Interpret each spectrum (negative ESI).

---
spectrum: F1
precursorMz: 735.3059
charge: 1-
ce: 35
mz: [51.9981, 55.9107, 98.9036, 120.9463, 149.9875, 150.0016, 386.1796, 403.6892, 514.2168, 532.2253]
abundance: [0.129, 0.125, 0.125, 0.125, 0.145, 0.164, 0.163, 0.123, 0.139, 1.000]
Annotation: Mass differences fit C8H13NO5 to 532.2253. Ranked ion formulas (unconfirmed): C40H52N2O5PS2- (score 0.14, explains 56%). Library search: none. Retention time: 267 s.

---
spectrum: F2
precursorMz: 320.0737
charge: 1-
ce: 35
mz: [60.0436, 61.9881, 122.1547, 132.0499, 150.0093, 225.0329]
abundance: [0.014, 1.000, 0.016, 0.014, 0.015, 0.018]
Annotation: Ranked ion formulas (unconfirmed): C10H14N3O9- (score 0.86, explains 62%). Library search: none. Retention time: 269 s.

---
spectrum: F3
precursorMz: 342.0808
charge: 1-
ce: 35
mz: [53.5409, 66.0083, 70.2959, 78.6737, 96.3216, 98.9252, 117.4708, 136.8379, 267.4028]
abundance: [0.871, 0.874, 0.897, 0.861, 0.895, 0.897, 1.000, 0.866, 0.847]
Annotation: Ion formula C12H17NNaO9-; adduct and structure open. This ion alone may not settle the call. Much of the strong signal is not assigned to this ion. Retention time: 270 s.

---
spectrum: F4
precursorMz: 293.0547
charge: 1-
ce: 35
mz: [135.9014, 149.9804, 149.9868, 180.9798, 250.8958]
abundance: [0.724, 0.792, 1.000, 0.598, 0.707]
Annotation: Likely inorganic or metal-containing ion. Estimated probability 0.65. Retention time: 272 s.

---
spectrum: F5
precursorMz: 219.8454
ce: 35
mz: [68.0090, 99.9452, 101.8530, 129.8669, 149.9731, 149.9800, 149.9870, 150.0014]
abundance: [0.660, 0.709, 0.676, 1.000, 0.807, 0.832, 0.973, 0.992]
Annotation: Likely inorganic or metal-containing ion. Estimated probability 0.65. Retention time: 281 s.

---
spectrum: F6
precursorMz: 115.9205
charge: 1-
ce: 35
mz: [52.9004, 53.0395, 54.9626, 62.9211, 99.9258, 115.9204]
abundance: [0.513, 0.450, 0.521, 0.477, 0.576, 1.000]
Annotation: Likely inorganic or metal-containing ion. Estimated probability 0.65. Retention time: 297 s.

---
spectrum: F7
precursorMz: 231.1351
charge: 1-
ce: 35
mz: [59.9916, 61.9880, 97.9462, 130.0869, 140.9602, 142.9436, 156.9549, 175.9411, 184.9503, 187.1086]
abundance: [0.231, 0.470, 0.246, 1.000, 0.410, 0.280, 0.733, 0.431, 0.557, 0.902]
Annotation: Ion formula C10H19N2O4-; adduct and structure open. Much of the strong signal is not assigned to this ion. Retention time: 298 s.

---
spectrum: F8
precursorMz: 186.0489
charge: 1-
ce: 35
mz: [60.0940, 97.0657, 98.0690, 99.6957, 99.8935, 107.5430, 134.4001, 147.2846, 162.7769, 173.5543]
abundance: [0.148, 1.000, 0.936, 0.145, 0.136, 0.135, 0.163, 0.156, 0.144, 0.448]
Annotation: Best ion formula, uncertain: C8H9O5-. What was isolated is the M+1 isotope of that ion. Retention time: 299 s.

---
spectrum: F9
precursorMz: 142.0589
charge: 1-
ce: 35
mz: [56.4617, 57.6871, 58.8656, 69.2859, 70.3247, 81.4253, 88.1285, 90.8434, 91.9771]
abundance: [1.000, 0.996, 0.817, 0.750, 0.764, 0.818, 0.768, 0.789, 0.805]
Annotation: Best ion formula, uncertain: C7H9O3-. What was isolated is the M+1 isotope of that ion. Retention time: 300 s.

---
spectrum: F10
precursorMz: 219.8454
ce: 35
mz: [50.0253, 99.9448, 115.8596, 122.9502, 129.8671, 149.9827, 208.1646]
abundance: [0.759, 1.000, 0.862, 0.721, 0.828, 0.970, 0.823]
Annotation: Likely inorganic or metal-containing ion. Estimated probability 0.65. Retention time: 322 s.

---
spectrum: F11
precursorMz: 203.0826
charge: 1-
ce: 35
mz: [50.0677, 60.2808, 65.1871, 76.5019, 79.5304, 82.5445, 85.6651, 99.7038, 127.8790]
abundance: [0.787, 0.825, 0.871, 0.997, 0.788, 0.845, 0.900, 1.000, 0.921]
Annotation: Best ion formula, uncertain: C11H11N2O2-. A better scan would help confirm this. Much of the strong signal is not assigned to this ion. Retention time: 328 s.

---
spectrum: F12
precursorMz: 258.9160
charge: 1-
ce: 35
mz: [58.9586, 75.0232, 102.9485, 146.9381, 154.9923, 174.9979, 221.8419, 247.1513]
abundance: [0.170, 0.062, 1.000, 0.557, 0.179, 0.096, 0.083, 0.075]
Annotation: Likely inorganic or metal-containing ion. Estimated probability 0.80. Retention time: 375 s.

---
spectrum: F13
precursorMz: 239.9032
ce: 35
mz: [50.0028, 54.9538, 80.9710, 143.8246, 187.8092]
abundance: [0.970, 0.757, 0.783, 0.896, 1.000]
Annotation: Likely inorganic or metal-containing ion. Estimated probability 0.65. Retention time: 385 s.

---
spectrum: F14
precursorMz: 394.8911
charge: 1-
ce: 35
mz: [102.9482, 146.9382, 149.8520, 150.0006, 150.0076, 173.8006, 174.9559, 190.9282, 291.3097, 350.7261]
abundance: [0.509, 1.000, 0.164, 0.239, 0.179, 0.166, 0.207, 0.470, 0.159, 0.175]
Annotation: Likely inorganic or metal-containing ion. Estimated probability 0.65. Retention time: 396 s.

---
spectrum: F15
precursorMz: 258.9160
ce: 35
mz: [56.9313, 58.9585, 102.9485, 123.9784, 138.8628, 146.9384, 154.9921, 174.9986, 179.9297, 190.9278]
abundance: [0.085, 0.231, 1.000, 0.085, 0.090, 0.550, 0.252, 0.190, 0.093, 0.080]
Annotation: Likely inorganic or metal-containing ion. Estimated probability 0.80. Retention time: 412 s.

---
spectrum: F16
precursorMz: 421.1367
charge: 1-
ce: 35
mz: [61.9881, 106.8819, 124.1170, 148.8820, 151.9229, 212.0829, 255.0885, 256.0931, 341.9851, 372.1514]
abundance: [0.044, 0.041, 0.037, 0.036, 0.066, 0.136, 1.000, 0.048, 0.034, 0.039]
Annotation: Ranked ion formulas (unconfirmed): C18H21N4O8- (score 0.67, explains 44%). Assuming C18H21N4O8-: peaks explained: 255.0885 C13H11N4O2-, 212.0829 C12H10N3O-. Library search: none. Retention time: 431 s.

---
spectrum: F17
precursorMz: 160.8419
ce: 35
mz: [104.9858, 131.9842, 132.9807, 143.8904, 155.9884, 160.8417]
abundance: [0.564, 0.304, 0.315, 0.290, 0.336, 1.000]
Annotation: Likely inorganic or metal-containing ion. A better scan would help confirm this. Estimated probability 0.78. Retention time: 451 s.

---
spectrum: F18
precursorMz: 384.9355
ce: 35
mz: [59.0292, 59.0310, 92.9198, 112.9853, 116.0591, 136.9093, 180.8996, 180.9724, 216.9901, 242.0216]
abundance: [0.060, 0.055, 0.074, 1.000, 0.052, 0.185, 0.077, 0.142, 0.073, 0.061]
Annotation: Likely salt cluster ion: C6O6F9Na2-. Estimated probability 0.94. Retention time: 463 s.

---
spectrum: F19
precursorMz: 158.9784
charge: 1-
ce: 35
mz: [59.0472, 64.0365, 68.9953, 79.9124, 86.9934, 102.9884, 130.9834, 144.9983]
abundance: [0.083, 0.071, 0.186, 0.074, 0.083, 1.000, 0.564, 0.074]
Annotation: Likely magnesium adduct ion: MgC3H3O6-. Estimated probability 0.86. Retention time: 491 s.

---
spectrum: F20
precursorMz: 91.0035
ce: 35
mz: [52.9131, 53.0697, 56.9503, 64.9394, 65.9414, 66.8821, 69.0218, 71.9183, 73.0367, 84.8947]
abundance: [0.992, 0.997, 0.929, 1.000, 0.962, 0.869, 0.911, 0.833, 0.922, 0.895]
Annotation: Likely inorganic or metal-containing ion. Estimated probability 0.65. Retention time: 496 s.

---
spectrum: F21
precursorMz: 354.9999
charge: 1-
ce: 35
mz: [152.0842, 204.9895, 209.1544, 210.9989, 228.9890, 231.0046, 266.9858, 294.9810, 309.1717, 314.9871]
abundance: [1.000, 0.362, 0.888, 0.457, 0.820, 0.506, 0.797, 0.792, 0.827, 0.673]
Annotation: No confident formula. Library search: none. Retention time: 572 s.

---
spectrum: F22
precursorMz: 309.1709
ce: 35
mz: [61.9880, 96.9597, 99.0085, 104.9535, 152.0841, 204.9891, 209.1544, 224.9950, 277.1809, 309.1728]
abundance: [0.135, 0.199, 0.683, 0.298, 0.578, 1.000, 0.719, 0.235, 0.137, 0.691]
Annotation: No confident formula. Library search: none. Retention time: 573 s.

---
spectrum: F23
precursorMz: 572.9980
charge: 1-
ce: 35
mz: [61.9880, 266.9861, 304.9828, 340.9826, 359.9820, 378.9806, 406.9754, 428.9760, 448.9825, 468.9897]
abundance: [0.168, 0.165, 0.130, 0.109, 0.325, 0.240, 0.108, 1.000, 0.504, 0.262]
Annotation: Likely inorganic or metal-containing ion. Estimated probability 0.80. Retention time: 582 s.

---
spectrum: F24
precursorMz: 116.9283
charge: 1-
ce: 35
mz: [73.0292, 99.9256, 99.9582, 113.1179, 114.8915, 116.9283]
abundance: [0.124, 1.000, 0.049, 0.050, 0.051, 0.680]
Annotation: Likely inorganic or metal-containing ion. Estimated probability 0.65. Retention time: 587 s.

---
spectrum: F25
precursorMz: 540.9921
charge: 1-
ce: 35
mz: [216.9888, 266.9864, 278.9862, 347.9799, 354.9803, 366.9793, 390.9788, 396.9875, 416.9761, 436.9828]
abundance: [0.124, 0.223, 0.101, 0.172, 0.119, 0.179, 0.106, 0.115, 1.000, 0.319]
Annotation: Likely inorganic or metal-containing ion. Estimated probability 0.80. The spectrum may be mixed. Retention time: 590 s.

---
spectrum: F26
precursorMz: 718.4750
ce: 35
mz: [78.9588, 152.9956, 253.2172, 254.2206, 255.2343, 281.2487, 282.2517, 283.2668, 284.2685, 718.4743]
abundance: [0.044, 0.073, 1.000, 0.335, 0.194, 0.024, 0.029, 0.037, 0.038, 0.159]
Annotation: Ion formula C38H70O10P-; adduct and structure open. What was isolated is the M+1 isotope of that ion. Estimated probability 0.96. Retention time: 602 s.

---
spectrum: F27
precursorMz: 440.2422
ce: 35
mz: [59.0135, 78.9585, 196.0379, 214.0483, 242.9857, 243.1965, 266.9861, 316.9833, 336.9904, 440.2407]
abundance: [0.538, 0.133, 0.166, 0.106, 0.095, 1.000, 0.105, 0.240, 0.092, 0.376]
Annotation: Best ion formula, uncertain: C19H39NO8P-. Estimated probability 0.68. Retention time: 604 s.
Peaks: 440.2407 C19H39NO8P- precursor | 243.1965 C14H27O3- | 214.0483 C5H13NO6P- | 196.0379 C5H11NO5P- | 78.9585 O3P- | 59.0135 C2H3O2-

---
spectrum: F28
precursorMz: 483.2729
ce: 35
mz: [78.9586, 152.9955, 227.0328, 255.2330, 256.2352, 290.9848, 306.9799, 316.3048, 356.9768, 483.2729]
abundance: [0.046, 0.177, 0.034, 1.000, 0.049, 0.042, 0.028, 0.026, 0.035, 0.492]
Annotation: Best ion formula, uncertain: C22H44O9P-. This spectrum alone may not be enough to confirm it. Estimated probability 0.72. The spectrum may be mixed. Retention time: 604 s.
Peaks: 483.2729 C22H44O9P- precursor | 255.2330 C16H31O2- | 152.9955 C3H6O5P- | 78.9586 O3P-

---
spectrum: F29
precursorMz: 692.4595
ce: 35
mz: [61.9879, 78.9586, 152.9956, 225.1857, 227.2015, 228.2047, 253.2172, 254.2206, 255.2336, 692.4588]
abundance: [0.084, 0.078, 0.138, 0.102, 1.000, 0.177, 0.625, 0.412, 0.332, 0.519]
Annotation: Best ion formula, uncertain: C36H68O10P-. Retention time: 604 s.

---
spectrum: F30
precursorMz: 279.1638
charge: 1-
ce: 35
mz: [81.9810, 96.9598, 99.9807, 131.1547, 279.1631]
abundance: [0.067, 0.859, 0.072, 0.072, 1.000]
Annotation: C13H27O4S-; most likely C13H28O4S as [M-H]-. No structure assigned. A better scan would help confirm this. Estimated probability 0.72. Retention time: 639 s.
Chance of each structure for C13H28O4S [M-H]-: tridecyl hydrogen sulfate, CCCCCCCCCCCCCOS(=O)(=O)O 23% | 10-methyldodecyl hydrogen sulfate, CCC(C)CCCCCCCCCOS(=O)(=O)O 3% | not listed 74%
Peaks: 279.1631 C13H27O4S- precursor | 96.9598 HO4S-

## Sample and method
Sample origin: Vibrio cholerae
Acquired on: Thermo Fusion Orbitrap
Material: bacterial cells
Strain: N16961 background
Method: rp neg
Project: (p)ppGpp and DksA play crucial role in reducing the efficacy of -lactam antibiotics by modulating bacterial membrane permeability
